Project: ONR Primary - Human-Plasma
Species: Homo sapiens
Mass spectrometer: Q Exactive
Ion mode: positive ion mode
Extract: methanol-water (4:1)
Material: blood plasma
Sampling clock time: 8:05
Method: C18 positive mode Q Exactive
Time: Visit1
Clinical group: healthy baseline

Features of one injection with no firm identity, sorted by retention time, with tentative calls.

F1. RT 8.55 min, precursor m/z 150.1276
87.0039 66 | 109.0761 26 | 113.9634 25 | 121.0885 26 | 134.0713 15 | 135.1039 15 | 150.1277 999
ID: The ion is C10H16N+.

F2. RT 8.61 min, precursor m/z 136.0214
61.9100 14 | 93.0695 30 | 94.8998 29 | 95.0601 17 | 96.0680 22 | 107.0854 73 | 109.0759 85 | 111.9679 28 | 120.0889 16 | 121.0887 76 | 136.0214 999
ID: No confident match or formula.

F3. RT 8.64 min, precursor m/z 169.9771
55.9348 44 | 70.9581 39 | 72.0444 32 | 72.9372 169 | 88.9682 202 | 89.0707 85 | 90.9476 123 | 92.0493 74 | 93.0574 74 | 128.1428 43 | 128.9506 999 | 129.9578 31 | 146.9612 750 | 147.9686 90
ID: Reads as inorganic or metal-containing ion. (p = 0.80)

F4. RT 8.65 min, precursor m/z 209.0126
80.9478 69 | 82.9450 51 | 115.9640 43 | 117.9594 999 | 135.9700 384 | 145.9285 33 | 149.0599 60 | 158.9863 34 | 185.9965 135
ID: Reads as inorganic or metal-containing ion. (p = 0.80)

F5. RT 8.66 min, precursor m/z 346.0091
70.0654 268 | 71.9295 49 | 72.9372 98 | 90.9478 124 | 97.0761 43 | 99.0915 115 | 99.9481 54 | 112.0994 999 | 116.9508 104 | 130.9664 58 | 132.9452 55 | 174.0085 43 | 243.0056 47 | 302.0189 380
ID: Likely iron adduct ion: FeC10H14N2O8+. (p = 0.67)

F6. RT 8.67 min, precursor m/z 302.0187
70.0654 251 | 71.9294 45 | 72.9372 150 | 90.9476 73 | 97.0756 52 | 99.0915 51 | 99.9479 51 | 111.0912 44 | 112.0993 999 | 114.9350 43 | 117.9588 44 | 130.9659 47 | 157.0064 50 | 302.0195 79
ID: Small ions: 99.0915 C5H11N2+, 97.0756 C5H9N2+, 70.0654 C4H8N+. Possible markers: 70.0654 (proline immonium).

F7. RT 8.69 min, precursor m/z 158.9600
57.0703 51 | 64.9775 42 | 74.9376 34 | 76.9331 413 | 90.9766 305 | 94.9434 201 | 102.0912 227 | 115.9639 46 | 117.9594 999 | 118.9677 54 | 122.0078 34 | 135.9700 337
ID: Reads as inorganic or metal-containing ion. (p = 0.80)

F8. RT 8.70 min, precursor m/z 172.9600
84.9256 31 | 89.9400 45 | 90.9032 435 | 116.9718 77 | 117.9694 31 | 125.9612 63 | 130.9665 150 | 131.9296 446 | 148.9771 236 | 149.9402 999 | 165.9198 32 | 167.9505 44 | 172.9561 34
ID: Reads as inorganic or metal-containing ion. (p = 0.80)

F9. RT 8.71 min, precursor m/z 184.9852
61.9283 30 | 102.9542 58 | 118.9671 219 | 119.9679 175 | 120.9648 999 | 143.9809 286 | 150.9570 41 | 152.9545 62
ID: Reads as inorganic or metal-containing ion. (p = 0.80)

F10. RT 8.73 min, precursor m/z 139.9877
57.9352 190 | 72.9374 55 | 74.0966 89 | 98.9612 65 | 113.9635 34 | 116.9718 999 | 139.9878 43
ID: Reads as inorganic or metal-containing ion. This scan alone may not settle the call. (p = 0.78)

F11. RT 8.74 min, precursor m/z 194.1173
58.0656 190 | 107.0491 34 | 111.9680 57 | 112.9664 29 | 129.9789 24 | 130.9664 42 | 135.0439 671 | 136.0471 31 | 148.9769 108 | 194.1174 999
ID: The ion is C11H16NO2+. This scan alone may not settle the call. (p = 0.97).
Candidates for C11H16NO2 [M]+, with the chance of each: (4-carboxyphenyl)methyl-trimethylazanium, C[N+](C)(C)Cc1ccc(C(=O)O)cc1 (0.47) | none of these (0.53)
Assigned peaks: 58.0656 C3H8N+ | 107.0491 C7H7O+ | 135.0439 C8H7O2+ | 194.1174 C11H16NO2+ precursor

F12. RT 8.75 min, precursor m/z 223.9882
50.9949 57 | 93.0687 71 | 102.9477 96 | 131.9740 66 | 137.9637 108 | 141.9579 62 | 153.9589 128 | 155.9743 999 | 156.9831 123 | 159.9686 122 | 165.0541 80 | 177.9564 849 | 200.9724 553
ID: Reads as inorganic or metal-containing ion. (p = 0.80)

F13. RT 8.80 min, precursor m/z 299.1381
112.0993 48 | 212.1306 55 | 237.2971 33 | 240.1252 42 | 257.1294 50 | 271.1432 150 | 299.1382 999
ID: Best ion formula, uncertain: C17H19N2O3+. This scan alone may not settle the call. (p = 0.80).
Assigned peaks: 212.1306 C14H16N2+• | 240.1252 C15H16N2O+• | 257.1294 C15H17N2O2+ | 271.1432 C16H19N2O2+ | 299.1382 C17H19N2O3+ precursor

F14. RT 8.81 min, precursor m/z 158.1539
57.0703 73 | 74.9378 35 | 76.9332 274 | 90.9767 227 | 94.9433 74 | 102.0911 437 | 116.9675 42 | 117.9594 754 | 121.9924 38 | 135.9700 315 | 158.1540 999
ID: Likely formula C9H19NO ([M+H]+, ion C9H20NO+).

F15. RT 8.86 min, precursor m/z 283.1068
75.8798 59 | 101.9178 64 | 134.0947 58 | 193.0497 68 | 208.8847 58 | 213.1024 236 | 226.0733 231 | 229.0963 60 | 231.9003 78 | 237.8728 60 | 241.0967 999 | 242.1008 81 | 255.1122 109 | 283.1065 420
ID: Best ion formula, uncertain: C16H15N2O3+. This scan alone may not settle the call. (p = 0.73).
Assigned peaks: 213.1024 C13H13N2O+ | 226.0733 C13H10N2O2+• | 229.0963 C13H13N2O2+ | 241.0967 C14H13N2O2+ | 255.1122 C15H15N2O2+ | 283.1065 C16H15N2O3+ precursor

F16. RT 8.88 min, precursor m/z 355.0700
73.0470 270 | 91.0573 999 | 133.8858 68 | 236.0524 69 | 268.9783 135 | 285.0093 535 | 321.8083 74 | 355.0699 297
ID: Reads as siloxane background ion. (p = 0.95)

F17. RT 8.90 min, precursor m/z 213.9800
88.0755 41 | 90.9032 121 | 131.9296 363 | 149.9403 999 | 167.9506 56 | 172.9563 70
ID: Reads as inorganic or metal-containing ion. (p = 0.80)

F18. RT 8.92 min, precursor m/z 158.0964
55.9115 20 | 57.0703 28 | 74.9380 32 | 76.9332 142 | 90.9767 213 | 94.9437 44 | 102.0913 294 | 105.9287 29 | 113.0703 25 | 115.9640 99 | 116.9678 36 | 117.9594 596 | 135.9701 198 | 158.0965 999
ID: Reads as inorganic or metal-containing ion. (p = 0.80)

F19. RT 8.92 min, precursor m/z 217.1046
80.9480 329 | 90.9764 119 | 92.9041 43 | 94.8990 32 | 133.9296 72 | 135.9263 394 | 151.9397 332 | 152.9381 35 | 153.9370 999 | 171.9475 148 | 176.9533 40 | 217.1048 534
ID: Reads as inorganic or metal-containing ion. (p = 0.80)

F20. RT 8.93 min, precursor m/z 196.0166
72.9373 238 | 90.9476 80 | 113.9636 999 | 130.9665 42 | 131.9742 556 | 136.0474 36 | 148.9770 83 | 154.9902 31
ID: Reads as inorganic or metal-containing ion. (p = 0.80)

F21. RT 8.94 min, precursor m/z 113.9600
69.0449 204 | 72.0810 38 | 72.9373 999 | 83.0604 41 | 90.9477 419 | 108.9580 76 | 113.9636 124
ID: Reads as inorganic or metal-containing ion. (p = 0.80)

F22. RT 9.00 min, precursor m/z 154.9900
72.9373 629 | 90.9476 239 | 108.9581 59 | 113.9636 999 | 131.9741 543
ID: Reads as inorganic or metal-containing ion. (p = 0.80)

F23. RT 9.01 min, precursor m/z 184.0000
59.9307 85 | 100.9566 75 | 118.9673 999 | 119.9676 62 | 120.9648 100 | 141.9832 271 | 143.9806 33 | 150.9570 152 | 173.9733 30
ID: Reads as inorganic or metal-containing ion. (p = 0.80)

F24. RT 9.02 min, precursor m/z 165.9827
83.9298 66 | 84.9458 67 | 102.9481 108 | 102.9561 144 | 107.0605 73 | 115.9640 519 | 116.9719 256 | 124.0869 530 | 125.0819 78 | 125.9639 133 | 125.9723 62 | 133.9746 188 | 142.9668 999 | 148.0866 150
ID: Reads as inorganic or metal-containing ion. This scan alone may not settle the call. (p = 0.78)

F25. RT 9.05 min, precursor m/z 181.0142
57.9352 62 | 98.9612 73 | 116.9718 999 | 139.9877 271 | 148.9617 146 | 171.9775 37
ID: Reads as inorganic or metal-containing ion. (p = 0.80)

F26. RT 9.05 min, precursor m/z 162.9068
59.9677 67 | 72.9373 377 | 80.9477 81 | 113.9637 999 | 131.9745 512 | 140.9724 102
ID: Reads as inorganic or metal-containing ion. (p = 0.80)

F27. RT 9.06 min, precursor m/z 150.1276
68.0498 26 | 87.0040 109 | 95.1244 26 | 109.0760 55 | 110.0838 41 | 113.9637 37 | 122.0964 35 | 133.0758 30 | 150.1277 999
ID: Best ion formula, uncertain: C10H16N+.

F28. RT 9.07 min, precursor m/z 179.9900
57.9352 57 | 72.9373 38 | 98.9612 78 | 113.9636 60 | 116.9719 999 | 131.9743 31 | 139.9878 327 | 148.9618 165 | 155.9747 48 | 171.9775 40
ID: Reads as inorganic or metal-containing ion. (p = 0.80)

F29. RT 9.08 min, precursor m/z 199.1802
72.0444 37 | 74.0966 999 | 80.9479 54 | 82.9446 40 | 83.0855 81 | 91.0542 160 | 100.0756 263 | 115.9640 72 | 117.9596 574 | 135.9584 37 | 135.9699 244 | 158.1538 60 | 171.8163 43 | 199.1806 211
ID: Likely formula C11H22N2O ([M+H]+, ion C11H23N2O+). Class: Organic carbonic acids and derivatives. (p = 0.75).
Candidates for C11H22N2O [M+H]+, with the chance of each: 3-cyclohexyl-1,1-diethylurea, CCN(CC)C(=O)NC1CCCCC1 (0.49) | none of these (0.51)
Assigned peaks: 74.0966 C4H12N+ | 83.0855 C6H11+ | 91.0542 C7H7+ | 100.0756 C5H10NO+ | 158.1538 C9H20NO+ | 199.1806 C11H23N2O+ precursor
